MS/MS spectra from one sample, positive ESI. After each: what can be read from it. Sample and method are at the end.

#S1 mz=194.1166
79.055 (2), 105.041 (3), 107.048 (55, C7H7O+ loss of C4H9NO), 108.068 (2), 118.042 (2), 134.921 (3), 135.002 (3), 135.044 (100, C8H7O2+ loss of C3H9N), 136.047 (9), 136.935 (3), 152.950 (2), 170.921 (2), 178.922 (2), 194.117 (14, C11H16NO2+ (precursor))
What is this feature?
Ion formula C11H16NO2+; adduct and structure open. A better scan would help confirm this. Observed at 2.3 min.

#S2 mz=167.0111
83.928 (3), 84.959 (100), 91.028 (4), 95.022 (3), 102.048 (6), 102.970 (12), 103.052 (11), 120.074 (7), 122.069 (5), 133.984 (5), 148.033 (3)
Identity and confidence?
Reads as inorganic or metal-containing ion. Observed at 2.7 min.

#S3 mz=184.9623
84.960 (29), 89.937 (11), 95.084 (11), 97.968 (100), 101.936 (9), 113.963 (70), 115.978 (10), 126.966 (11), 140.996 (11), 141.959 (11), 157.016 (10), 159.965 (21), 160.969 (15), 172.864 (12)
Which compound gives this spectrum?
Reads as inorganic or metal-containing ion. Observed at 1.6 min.

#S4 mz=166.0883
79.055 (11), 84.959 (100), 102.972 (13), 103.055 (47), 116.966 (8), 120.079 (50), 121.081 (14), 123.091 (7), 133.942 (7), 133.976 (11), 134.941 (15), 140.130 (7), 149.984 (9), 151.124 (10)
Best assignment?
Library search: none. Formula: undetermined. Small ions: 103.055 C8H7+, 79.055 C6H7+. Observed at 1.1 min.

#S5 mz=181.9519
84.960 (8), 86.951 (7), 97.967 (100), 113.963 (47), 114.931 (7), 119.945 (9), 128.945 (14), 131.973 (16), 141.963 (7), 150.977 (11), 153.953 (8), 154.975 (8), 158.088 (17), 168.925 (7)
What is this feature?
Reads as inorganic or metal-containing ion. Observed at 1.8 min.

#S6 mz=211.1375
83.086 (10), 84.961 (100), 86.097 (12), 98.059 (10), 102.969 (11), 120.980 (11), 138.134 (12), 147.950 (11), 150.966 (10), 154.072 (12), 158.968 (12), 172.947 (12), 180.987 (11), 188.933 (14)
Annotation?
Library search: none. Formula: undetermined. Observed at 2.0 min.

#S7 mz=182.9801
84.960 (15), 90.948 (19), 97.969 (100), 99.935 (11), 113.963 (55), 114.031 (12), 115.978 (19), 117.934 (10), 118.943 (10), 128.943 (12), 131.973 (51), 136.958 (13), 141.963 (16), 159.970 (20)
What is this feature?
Reads as inorganic or metal-containing ion. Observed at 1.2 min.

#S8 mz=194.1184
84.959 (8), 90.903 (9), 107.049 (52, C7H7O+ loss of C4H9NO), 107.930 (7), 125.937 (11), 127.892 (13), 133.058 (9), 135.044 (100, C8H7O2+ loss of C3H9N), 146.980 (6), 153.064 (7), 167.018 (5), 168.905 (8), 188.928 (6), 194.115 (12, C11H16NO2+ (precursor))
Which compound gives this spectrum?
Ion formula C11H16NO2+; adduct and structure open. A better scan would help confirm this. Observed at 2.8 min.

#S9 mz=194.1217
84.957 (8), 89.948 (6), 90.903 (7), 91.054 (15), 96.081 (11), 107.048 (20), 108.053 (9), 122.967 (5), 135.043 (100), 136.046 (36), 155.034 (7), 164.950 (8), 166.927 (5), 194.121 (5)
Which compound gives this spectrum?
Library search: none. Formula: undetermined. Observed at 2.7 min.

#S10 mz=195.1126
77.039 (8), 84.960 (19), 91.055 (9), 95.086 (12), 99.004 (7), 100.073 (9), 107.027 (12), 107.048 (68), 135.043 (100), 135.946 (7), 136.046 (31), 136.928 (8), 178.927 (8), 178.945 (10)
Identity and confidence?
Ion formula C10H15N2O2+; adduct and structure open. A better scan would help confirm this. Observed at 1.9 min.

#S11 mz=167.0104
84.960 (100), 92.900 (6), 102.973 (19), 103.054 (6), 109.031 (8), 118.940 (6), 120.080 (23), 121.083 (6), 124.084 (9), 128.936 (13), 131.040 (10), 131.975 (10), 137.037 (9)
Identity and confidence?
Reads as inorganic or metal-containing ion. A better scan would help confirm this. Observed at 1.2 min.

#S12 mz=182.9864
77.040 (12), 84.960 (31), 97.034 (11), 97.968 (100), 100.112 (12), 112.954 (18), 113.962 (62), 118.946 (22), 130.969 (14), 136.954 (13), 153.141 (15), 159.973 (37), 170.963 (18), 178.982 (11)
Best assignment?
Reads as inorganic or metal-containing ion. Observed at 1.3 min.

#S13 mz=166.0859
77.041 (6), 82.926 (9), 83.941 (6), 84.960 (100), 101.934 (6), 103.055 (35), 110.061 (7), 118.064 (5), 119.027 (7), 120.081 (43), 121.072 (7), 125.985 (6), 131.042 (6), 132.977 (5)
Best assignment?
Tentative composition C9H12NO2+. A better scan would help confirm this. Much of the strong signal is not assigned to this ion. Observed at 1.0 min.

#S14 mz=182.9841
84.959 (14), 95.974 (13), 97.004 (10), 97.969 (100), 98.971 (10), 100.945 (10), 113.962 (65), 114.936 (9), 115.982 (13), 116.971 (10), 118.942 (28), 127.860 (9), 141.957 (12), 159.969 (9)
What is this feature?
Reads as inorganic or metal-containing ion. Observed at 1.8 min.

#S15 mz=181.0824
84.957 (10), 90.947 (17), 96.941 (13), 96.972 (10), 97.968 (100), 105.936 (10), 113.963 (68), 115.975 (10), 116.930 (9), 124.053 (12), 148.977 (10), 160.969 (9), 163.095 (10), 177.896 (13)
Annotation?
Reads as inorganic or metal-containing ion. A better scan would help confirm this. Observed at 2.4 min.

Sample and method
MS platform: maXis
Method: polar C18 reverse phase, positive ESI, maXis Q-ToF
Run type: blank
Title: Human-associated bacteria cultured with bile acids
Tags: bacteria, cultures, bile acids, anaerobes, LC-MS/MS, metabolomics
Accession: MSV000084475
